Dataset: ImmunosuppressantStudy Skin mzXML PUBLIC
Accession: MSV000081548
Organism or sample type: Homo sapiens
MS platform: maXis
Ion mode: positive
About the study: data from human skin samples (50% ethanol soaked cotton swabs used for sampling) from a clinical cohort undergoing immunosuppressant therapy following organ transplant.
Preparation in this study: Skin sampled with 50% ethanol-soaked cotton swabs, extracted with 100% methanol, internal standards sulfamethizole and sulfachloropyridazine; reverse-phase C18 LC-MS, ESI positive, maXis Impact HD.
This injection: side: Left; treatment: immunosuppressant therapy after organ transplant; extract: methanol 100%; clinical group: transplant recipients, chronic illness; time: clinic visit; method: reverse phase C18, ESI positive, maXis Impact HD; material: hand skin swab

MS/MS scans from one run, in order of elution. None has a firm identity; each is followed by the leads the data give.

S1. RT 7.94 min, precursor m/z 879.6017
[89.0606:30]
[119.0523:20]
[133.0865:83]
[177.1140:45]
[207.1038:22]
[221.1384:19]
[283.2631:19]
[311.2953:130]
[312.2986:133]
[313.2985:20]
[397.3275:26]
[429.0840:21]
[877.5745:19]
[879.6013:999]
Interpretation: Low-mass fragments fit 89.0606 C4H9O2+. Possible markers: 89.0606 (polyethylene glycol unit). No confident formula. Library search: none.

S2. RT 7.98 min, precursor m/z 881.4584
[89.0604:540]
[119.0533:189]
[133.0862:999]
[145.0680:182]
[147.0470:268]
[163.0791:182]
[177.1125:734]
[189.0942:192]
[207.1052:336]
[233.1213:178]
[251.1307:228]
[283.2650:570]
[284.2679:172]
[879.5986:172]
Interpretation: Low-mass fragments fit 89.0604 C4H9O2+. Possible markers: 89.0604 (polyethylene glycol unit). No confident formula. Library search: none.

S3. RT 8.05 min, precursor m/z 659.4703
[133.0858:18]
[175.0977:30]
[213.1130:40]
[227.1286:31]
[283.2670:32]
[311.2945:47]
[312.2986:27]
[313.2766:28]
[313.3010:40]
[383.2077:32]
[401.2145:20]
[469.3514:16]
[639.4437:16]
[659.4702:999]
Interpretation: Tentative composition C34H68NaO10+. Another ion of the same compound would help confirm this.

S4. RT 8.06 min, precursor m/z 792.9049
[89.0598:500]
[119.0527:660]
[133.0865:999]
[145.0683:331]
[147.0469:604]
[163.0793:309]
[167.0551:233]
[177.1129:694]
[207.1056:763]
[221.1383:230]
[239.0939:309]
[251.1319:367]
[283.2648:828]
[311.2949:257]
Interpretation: Low-mass fragments fit 89.0598 C4H9O2+. Possible markers: 89.0598 (polyethylene glycol unit). No confident formula. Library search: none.

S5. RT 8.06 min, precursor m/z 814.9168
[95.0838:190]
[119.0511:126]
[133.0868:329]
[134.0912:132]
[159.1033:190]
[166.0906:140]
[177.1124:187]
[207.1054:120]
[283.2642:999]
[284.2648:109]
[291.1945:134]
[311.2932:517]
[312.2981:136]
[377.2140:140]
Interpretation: No confident formula. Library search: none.

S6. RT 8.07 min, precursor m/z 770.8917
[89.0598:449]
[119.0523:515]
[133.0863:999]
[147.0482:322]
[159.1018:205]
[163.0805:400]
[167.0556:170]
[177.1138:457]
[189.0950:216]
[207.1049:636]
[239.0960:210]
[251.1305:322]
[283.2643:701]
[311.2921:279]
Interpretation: Low-mass fragments fit 89.0598 C4H9O2+. Possible markers: 89.0598 (polyethylene glycol unit). No confident formula. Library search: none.

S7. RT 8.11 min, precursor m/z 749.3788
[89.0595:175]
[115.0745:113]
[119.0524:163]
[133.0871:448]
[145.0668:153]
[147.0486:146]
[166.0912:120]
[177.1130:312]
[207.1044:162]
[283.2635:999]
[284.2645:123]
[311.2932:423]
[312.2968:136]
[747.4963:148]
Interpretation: Low-mass fragments fit 89.0595 C4H9O2+. Possible markers: 89.0595 (polyethylene glycol unit). No confident formula. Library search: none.

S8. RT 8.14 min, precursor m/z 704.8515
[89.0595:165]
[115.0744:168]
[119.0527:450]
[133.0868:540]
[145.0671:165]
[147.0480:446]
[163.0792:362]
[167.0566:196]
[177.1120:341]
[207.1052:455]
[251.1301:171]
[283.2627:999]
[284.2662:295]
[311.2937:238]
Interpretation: Low-mass fragments fit 89.0595 C4H9O2+. Possible markers: 89.0595 (polyethylene glycol unit). No confident formula. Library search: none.
